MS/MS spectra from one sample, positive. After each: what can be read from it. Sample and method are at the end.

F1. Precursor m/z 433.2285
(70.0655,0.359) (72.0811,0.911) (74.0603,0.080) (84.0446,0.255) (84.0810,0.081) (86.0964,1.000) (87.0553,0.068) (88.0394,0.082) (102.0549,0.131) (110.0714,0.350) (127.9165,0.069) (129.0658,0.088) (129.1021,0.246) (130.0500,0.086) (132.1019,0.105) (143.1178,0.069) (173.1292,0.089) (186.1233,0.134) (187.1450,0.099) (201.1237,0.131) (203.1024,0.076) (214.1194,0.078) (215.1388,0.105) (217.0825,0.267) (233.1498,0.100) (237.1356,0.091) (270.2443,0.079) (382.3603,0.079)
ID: C18H33N4O8+; most likely C18H32N4O8 as [M+H]+. No structure assigned. Eluted at 1.0 min.
Peaks: 237.1356 C11H17N4O2+ (C7H16O6 lost); 233.1498 C10H21N2O4+; 217.0825 C8H13N2O5+; 215.1388 C10H19N2O3+; 214.1194 C9H16N3O3+; 203.1024 C8H15N2O4+; 201.1237 C9H17N2O3+; 187.1450 C9H19N2O2+; 186.1233 C8H16N3O2+; 173.1292 C8H17N2O2+; 143.1178 C7H15N2O+; 132.1019 C6H14NO2+; 130.0500 C5H8NO3+; 129.0658 C5H9N2O2+; 110.0714 C5H8N3+; 102.0549 C4H8NO2+; 88.0394 C3H6NO2+; 87.0553 C3H7N2O+; 86.0964 C5H12N+; 84.0810 C5H10N+; 84.0446 C4H6NO+; 74.0603 C3H8NO+; 72.0811 C4H10N+; 70.0655 C4H8N+

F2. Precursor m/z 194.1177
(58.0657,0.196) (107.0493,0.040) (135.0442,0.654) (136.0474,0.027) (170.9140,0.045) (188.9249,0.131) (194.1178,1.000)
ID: Tentatively (4-carboxyphenyl)methyl-trimethylazanium, C[N+](C)(C)Cc1ccc(C(=O)O)cc1 or a related isomer (C11H16NO2, [M]+). Eluted at 1.0 min.
Ranked candidates for C11H16NO2 [M]+: (4-carboxyphenyl)methyl-trimethylazanium, C[N+](C)(C)Cc1ccc(C(=O)O)cc1 0.43; (3-carboxyphenyl)methyl-trimethylazanium, C[N+](C)(C)Cc1cccc(C(=O)O)c1 0.03; not listed 0.54
Peaks: 194.1178 precursor; 135.0442 C8H7O2+ (C3H9N lost); 107.0493 C7H7O+ (C4H9NO lost); 58.0657 C3H8N+ (C8H8O2 lost)

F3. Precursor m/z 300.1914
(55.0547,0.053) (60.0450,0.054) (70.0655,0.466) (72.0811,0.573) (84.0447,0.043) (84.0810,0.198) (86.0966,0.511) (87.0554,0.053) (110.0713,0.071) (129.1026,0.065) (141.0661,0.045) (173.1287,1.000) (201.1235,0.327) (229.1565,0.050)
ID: Tentative composition C14H26N3O4+. This ion alone may not settle the call. Eluted at 1.0 min.
Peaks: 201.1235 C9H17N2O3+ (C5H9NO lost); 173.1287 C8H17N2O2+ (C6H9NO2 lost); 141.0661 C6H9N2O2+ (C8H17NO2 lost); 110.0713 C5H8N3+ (C9H18O4 lost); 87.0554 C3H7N2O+; 86.0966 C5H12N+; 84.0810 C5H10N+; 84.0447 C4H6NO+; 72.0811 C4H10N+; 70.0655 C4H8N+; 60.0450 C2H6NO+; 55.0547 C4H7+

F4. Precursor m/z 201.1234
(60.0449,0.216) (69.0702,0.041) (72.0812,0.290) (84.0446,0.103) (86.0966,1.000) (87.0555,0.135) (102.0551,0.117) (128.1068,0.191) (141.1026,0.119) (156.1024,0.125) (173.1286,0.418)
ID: C9H17N2O3+; most likely C9H16N2O3 as [M+H]+. No structure assigned. Class: Carboxylic acids and derivatives. Eluted at 1.0 min.
Ranked candidates for C9H16N2O3 [M+H]+: Cyclo-(Ile-Ser), CCC(C)C1NC(=O)C(CO)NC1=O 0.29; CC(C)CC1N=C(O)C(CO)N=C1O 0.19; not listed 0.52
Peaks: 173.1286 C8H17N2O2+ (CO lost); 156.1024 C8H14NO2+ (CH3NO lost); 141.1026 C7H13N2O+ (C2H4O2 lost); 128.1068 C7H14NO+ (C2H3NO2 lost); 102.0551 C4H8NO2+ (C5H9NO lost); 87.0555 C3H7N2O+ (C6H10O2 lost); 86.0966 C5H12N+ (C4H5NO3 lost); 84.0446 C4H6NO+ (C5H11NO2 lost); 72.0812 C4H10N+ (C5H7NO3 lost); 69.0702 C5H9+ (C4H8N2O3 lost); 60.0449 C2H6NO+ (C7H11NO2 lost)

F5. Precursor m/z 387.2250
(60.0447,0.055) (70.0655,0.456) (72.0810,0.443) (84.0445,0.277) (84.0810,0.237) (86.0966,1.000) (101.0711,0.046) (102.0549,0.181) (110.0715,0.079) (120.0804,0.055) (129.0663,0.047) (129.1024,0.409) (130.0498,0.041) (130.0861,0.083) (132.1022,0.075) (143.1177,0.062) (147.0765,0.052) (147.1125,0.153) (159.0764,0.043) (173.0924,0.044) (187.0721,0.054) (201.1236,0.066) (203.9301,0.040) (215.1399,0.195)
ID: Small ions: 147.1125 C6H15N2O2+, 147.0765 C5H11N2O3+, 132.1022 C6H14NO2+, 130.0861 C6H12NO2+, 120.0804 C8H10N+, 110.0715 C5H8N3+, 102.0549 C4H8NO2+, 86.0966 C5H12N+, 84.0810 C5H10N+, 84.0445 C4H6NO+, 72.0810 C4H10N+, 70.0655 C4H8N+, 60.0447 C2H6NO+. Commonly read as 86.0966 (leucine or isoleucine immonium), 84.0810 (lysine or pipecolate immonium), 84.0445 (glutamate or glutamine fragment), though other structures fit. Eluted at 1.1 min.

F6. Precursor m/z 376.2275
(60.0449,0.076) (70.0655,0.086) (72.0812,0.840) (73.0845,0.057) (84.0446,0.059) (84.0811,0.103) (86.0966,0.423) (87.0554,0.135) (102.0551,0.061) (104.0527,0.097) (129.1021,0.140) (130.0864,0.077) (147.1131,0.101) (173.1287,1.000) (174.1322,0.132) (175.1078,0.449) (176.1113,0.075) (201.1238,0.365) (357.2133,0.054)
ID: C16H31N4O6+; most likely C16H30N4O6 as [M+H]+. No structure assigned. The selected precursor is its M+1 isotope peak. Eluted at 1.1 min.

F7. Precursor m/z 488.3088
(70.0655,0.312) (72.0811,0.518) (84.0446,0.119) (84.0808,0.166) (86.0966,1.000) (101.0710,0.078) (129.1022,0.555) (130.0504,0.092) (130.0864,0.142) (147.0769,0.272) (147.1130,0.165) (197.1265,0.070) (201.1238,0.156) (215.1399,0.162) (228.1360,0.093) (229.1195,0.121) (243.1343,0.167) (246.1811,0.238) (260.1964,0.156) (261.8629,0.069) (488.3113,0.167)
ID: Tentative composition C22H42N5O7+. Class: Polypeptides. Eluted at 1.2 min.
Peaks: 488.3113 precursor; 260.1964 C12H26N3O3+; 246.1811 C11H24N3O3+; 243.1343 C11H19N2O4+; 229.1195 C10H17N2O4+; 215.1399 C10H19N2O3+; 201.1238 C9H17N2O3+; 147.1130 C6H15N2O2+; 147.0769 C5H11N2O3+; 130.0864 C6H12NO2+; 130.0504 C5H8NO3+; 101.0710 C4H9N2O+; 86.0966 C5H12N+; 84.0808 C5H10N+; 84.0446 C4H6NO+; 72.0811 C4H10N+; 70.0655 C4H8N+

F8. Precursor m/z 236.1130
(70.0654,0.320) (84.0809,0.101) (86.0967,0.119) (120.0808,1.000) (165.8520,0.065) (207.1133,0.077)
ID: Tentative composition C9H18NO6+. Eluted at 1.2 min.
Ranked candidates for C9H17NO6 [M+H]+: CC(C)C(NC(=O)C(O)C(O)CO)C(=O)O (in silico) 0.07; CC(=O)OC(C)C(NC(C)C(O)O)C(=O)O 0.05; O=C(O)C1CC(O)CN1CC(O)C(O)CO 0.03; not listed 0.85
Peaks: 120.0808 C8H10N+ (CH8O6 lost); 86.0967 C5H12N+ (C4H6O6 lost); 84.0809 C5H10N+ (C4H8O6 lost); 70.0654 C4H8N+ (C5H10O6 lost)

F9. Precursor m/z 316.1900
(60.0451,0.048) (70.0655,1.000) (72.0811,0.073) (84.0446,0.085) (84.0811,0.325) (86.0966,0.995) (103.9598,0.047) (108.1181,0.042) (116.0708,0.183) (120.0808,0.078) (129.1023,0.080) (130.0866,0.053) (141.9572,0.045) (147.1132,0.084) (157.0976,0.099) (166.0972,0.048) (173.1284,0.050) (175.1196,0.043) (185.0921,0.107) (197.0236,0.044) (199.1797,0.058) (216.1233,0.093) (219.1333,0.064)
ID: Tentative formulas, best first: C19H26NO3+ 0.62. Top candidate: [M+H]+ of C19H25NO3. If C19H26NO3+: assigned ions: 130.0866 C6H12NO2+, 120.0808 C8H10N+, 116.0708 C5H10NO2+, 86.0966 C5H12N+, 84.0811 C5H10N+, 84.0446 C4H6NO+, 72.0811 C4H10N+, 70.0655 C4H8N+, 60.0451 C2H6NO+. Eluted at 1.2 min.

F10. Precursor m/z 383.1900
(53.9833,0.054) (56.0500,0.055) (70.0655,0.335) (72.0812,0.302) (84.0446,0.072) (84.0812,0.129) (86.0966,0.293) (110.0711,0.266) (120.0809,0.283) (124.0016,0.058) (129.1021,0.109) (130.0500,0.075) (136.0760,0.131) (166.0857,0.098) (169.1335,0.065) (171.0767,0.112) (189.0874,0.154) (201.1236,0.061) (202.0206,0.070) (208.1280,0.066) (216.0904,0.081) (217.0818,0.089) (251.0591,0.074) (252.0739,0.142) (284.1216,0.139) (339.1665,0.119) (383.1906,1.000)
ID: C15H28N4NaO6+; most likely C15H28N4O6 as [M+Na]+. No structure assigned. This ion alone may not settle the call. Eluted at 1.2 min.
Peaks: 383.1906 precursor; 284.1216 C10H19N3NaO5+ (C5H9NO lost); 217.0818 C8H13N2O5+ (C7H15N2NaO lost); 216.0904 C12H12N2O2+•; 201.1236 C9H17N2O3+ (C6H11N2NaO3 lost); 189.0874 C7H13N2O4+ (C8H15N2NaO2 lost); 171.0767 C7H11N2O3+; 169.1335 C9H17N2O+; 166.0857 C9H12NO2+; 136.0760 C8H10NO+; 130.0500 C5H8NO3+; 120.0809 C8H10N+; 110.0711 C5H8N3+; 86.0966 C5H12N+; 84.0812 C5H10N+; 84.0446 C4H6NO+; 72.0812 C4H10N+; 70.0655 C4H8N+; 56.0500 C3H6N+

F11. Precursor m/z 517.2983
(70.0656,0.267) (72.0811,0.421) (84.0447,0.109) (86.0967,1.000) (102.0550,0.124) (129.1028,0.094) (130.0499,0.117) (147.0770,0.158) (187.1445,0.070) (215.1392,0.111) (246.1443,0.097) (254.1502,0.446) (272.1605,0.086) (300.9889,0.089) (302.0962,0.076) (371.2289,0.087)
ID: Tentative composition C22H41N6O8+. Class: Carboxylic acids and derivatives. Eluted at 1.2 min.
Peaks: 371.2289 C17H31N4O5+ (C5H10N2O3 lost); 272.1605 C12H22N3O4+; 254.1502 C12H20N3O3+; 246.1443 C10H20N3O4+; 215.1392 C10H19N2O3+; 187.1445 C9H19N2O2+; 147.0770 C5H11N2O3+; 130.0499 C5H8NO3+; 102.0550 C4H8NO2+; 86.0967 C5H12N+; 84.0447 C4H6NO+; 72.0811 C4H10N+; 70.0656 C4H8N+

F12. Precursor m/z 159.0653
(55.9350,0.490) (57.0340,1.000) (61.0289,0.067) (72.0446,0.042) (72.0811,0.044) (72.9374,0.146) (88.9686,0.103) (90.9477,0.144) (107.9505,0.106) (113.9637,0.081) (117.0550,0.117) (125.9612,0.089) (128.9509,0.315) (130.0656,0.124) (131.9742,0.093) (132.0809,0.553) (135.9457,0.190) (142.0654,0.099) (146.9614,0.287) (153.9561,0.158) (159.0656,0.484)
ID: Tentative composition C7H11O4+. Possibly formed in the source. Eluted at 1.2 min.

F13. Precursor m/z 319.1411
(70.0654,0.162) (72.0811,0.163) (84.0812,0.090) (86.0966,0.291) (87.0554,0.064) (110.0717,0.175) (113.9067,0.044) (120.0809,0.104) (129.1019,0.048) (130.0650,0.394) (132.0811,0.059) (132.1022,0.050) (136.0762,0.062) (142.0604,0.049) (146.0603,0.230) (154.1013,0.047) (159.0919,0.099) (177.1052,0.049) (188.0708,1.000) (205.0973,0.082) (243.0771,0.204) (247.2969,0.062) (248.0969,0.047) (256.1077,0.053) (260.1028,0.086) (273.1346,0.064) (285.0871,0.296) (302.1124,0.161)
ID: [M+H]+ of C15H18N4O4; probably Asn-Trp, NC(=O)CC(N)C(=O)NC(Cc1c[nH]c2ccccc12)C(=O)O or a near isomer. Class: Carboxylic acids and derivatives. Eluted at 1.2 min.
Ranked candidates for C15H18N4O4 [M+H]+: Asn-Trp, NC(=O)CC(N)C(=O)NC(Cc1c[nH]c2ccccc12)C(=O)O 0.73; not listed 0.27
Peaks: 273.1346 C14H17N4O2+ (CH2O2 lost); 260.1028 C13H14N3O3+ (C2H5NO lost); 256.1077 C14H14N3O2+ (CH5NO2 lost); 243.0771 C13H11N2O3+ (C2H8N2O lost); 205.0973 C11H13N2O2+ (C4H6N2O2 lost); 188.0708 C11H10NO2+ (C4H9N3O2 lost); 159.0919 C10H11N2+ (C5H8N2O4 lost); 146.0603 C9H8NO+ (C6H11N3O3 lost); 142.0604 C5H8N3O2+ (C10H11NO2 lost); 136.0762 C8H10NO+ (C7H9N3O3 lost); 132.1022 C6H14NO2+ (C9H5N3O2 lost); 132.0811 C9H10N+ (C6H9N3O4 lost); 130.0650 C9H8N+ (C6H11N3O4 lost); 120.0809 C8H10N+ (C7H9N3O4 lost); 110.0717 C5H8N3+; 87.0554 C3H7N2O+; 86.0966 C5H12N+; 84.0812 C5H10N+; 72.0811 C4H10N+; 70.0654 C4H8N+

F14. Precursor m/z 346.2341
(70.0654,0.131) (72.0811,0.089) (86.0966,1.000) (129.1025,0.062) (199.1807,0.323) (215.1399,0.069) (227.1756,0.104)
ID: Tentatively Leu-Leu-Thr, CC(C)CC(N)C(=O)NC(CC(C)C)C(=O)NC(C(=O)O)C(C)O or a related isomer (C16H31N3O5, [M+H]+). Class: Polypeptides. Eluted at 1.2 min.
Peaks: 227.1756 C12H23N2O2+ (C4H9NO3 lost); 215.1399 C10H19N2O3+ (C6H13NO2 lost); 199.1807 C11H23N2O+ (C5H9NO4 lost); 86.0966 C5H12N+; 72.0811 C4H10N+; 70.0654 C4H8N+

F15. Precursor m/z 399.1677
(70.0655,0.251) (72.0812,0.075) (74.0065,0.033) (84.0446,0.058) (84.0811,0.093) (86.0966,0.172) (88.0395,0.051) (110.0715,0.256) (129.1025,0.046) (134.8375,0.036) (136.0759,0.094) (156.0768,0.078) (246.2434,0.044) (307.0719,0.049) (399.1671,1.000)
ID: Small ions: 156.0768 C6H10N3O2+, 136.0759 C8H10NO+, 110.0715 C5H8N3+, 88.0395 C3H6NO2+, 86.0966 C5H12N+, 84.0811 C5H10N+, 84.0446 C4H6NO+, 72.0812 C4H10N+, 70.0655 C4H8N+. Commonly read as 136.0759 (tyrosine immonium), 110.0715 (histidine immonium), 86.0966 (leucine or isoleucine immonium), though other structures fit. Eluted at 1.2 min.

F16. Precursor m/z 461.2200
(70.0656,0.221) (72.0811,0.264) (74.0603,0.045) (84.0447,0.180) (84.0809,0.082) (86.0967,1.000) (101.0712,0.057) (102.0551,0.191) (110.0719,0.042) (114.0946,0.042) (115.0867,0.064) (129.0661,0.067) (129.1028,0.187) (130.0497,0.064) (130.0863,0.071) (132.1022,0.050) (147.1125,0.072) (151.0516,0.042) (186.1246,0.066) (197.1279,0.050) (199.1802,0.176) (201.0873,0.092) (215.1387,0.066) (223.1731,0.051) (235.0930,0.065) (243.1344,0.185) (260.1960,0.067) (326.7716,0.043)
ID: Small ions: 147.1125 C6H15N2O2+, 130.0863 C6H12NO2+, 130.0497 C5H8NO3+, 129.0661 C5H9N2O2+, 115.0867 C5H11N2O+, 102.0551 C4H8NO2+, 101.0712 C4H9N2O+, 86.0967 C5H12N+, 84.0809 C5H10N+, 84.0447 C4H6NO+, 72.0811 C4H10N+, 70.0656 C4H8N+. Commonly read as 86.0967 (leucine or isoleucine immonium), 84.0447 (glutamate or glutamine fragment), 70.0656 (proline immonium), though other structures fit. Eluted at 1.3 min.

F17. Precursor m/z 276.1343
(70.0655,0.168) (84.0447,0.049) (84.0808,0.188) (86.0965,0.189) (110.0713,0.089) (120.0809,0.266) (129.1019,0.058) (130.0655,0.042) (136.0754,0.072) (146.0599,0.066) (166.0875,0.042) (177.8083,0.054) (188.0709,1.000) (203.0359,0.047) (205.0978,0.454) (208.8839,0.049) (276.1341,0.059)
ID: Tentatively Alanyl-tryptophan, CC(N)C(=O)NC(Cc1c[nH]c2ccccc12)C(=O)O or a related isomer (C14H17N3O3, [M+H]+). Class: Carboxylic acids and derivatives. Eluted at 1.3 min.
Ranked candidates for C14H17N3O3 [M+H]+: Alanyl-tryptophan, CC(N)C(=O)NC(Cc1c[nH]c2ccccc12)C(=O)O 0.67; not listed 0.33
Peaks: 276.1341 precursor; 205.0978 C11H13N2O2+ (C3H5NO lost); 188.0709 C11H10NO2+ (C3H8N2O lost); 146.0599 C9H8NO+ (C5H10N2O2 lost); 136.0754 C8H10NO+ (C6H8N2O2 lost); 130.0655 C9H8N+ (C5H10N2O3 lost); 120.0809 C8H10N+ (C6H8N2O3 lost); 110.0713 C5H8N3+ (C9H10O3 lost); 86.0965 C5H12N+ (C9H6N2O3 lost); 84.0808 C5H10N+ (C9H8N2O3 lost); 84.0447 C4H6NO+ (C10H12N2O2 lost); 70.0655 C4H8N+

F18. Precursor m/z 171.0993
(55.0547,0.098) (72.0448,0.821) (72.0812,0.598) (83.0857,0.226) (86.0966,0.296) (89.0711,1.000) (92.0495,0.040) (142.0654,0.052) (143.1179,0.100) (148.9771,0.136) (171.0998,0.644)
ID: No annotation. Eluted at 1.3 min.

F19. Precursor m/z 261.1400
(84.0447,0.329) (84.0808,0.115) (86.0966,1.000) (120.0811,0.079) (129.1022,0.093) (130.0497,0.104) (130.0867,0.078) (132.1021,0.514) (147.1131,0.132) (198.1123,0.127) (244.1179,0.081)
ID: Small ions: 147.1131 C6H15N2O2+, 132.1021 C6H14NO2+, 130.0867 C6H12NO2+, 86.0966 C5H12N+, 84.0808 C5H10N+, 84.0447 C4H6NO+. Commonly read as 86.0966 (leucine or isoleucine immonium), 84.0447 (glutamate or glutamine fragment), though other structures fit. Eluted at 1.4 min.

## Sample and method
Organism: Mus musculus
Instrument: Q Exactive
Material: ileum
Extract: methanol-water (1:1)
Method: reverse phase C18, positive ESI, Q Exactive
Dataset: ABX 3D Mouse Plates 1-16
Accession: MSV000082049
